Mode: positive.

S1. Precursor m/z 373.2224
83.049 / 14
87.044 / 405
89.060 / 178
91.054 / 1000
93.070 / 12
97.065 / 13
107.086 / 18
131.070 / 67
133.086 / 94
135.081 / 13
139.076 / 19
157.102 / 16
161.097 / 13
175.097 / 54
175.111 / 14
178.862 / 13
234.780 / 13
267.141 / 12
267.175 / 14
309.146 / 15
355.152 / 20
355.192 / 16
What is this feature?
[M+H]+ of C19H32O7; best candidate, uncertain: OCCOCCOCCOCCOCCOCCOCc1ccccc1. (p = 0.64). RT = 6.5 min.
Candidates for C19H32O7 [M+H]+, with the chance of each: 0.64 OCCOCCOCCOCCOCCOCCOCc1ccccc1; 0.36 something else

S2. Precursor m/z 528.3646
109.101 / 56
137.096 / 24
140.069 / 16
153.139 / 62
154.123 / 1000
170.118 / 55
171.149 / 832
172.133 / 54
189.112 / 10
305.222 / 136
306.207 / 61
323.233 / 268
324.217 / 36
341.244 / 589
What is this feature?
Candidate ion formulas, none certain: C27H50N3O7+ 0.32. Small ions: 171.149 C9H19N2O+, 170.118 C9H16NO2+, 154.123 C9H16NO+, 153.139 C9H17N2+, 109.101 C8H13+. RT = 6.7 min

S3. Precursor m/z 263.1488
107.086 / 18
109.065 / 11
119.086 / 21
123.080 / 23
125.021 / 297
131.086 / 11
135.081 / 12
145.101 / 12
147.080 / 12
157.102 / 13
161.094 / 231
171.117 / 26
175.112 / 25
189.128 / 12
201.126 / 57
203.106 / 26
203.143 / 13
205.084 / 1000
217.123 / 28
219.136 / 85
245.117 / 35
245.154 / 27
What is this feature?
Best ion formula, uncertain: C12H23O6+. The call may need more than this one scan. RT = 6.7 min

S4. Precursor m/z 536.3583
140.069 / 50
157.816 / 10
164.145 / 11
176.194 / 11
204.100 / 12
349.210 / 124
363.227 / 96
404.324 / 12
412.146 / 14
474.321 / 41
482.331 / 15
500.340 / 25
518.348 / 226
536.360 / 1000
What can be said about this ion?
Likely formula C30H49NO7 ([M+H]+, ion C30H50NO7+). (p = 0.72). RT = 6.7 min.
Candidates for C30H49NO7 [M+H]+, with the chance of each: 0.14 Melearoride B, CCCC(O)CC1CCC(C)CCCCC(=O)N(C)C(Cc2ccc(OCC(O)C(C)(C)O)cc2)C(=O)O1; 0.04 CNCCC(C)C(C)C(O)C1OC2CC3(O)C4=CC(=O)C5CC(O)C(O)CC5(C)C4CCC3(C)C2C1(C)O; 0.82 something else

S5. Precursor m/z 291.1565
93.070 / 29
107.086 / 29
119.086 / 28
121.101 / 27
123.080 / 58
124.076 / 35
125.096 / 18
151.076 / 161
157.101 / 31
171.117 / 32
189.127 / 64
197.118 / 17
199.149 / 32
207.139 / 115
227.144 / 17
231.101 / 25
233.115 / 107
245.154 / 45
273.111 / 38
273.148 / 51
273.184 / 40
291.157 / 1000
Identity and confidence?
Likely formula C15H24O4 ([M+Na]+, ion C15H24NaO4+). (p = 0.78). RT = 6.7 min

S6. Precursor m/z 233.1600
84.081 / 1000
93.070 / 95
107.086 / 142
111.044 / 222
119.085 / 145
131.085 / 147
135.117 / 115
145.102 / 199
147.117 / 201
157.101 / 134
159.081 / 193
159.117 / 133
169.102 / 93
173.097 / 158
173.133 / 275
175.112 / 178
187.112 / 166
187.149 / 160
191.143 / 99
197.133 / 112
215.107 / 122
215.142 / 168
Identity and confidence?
Small ions: 84.081 C5H10N+. Possible markers: 84.081 (lysine or pipecolate immonium). RT = 6.8 min

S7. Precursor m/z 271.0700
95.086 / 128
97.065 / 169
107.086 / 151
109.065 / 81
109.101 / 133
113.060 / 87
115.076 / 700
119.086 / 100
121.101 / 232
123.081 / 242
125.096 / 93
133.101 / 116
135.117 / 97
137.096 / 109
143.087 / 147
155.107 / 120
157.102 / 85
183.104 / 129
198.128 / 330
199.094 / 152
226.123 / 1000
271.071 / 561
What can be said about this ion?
Small ions: 123.081 C8H11O+, 119.086 C9H11+, 115.076 C6H11O2+, 107.086 C8H11+, 97.065 C6H9O+. RT = 6.8 min

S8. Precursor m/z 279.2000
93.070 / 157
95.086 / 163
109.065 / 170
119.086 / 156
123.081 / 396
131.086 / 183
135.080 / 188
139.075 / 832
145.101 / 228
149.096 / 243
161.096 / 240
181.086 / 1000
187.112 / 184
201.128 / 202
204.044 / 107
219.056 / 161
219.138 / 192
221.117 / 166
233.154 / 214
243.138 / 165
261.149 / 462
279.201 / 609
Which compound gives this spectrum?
Unassigned. RT = 6.9 min

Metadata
Sample origin: Pseudo-nitzschia multiseries
Mass spectrometer: Q-Exactive
Preparation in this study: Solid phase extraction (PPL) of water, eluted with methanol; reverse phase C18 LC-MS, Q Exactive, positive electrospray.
Material: culture dissolved organic matter
Extract: filtered (DOM)
Title: Pseudonitzschia Metabolomes
